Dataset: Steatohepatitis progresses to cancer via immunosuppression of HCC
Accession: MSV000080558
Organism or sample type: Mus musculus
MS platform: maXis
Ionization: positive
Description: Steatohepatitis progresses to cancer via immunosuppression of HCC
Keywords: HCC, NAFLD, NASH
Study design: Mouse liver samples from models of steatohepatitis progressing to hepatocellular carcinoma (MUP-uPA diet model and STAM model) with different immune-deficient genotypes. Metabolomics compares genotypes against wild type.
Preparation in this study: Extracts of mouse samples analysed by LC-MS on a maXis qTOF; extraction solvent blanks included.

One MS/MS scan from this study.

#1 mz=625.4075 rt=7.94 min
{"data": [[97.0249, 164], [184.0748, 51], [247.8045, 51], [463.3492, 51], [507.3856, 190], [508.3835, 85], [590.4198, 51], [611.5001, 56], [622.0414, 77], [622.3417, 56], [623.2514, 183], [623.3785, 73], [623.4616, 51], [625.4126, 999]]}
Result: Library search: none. No formula scored well.
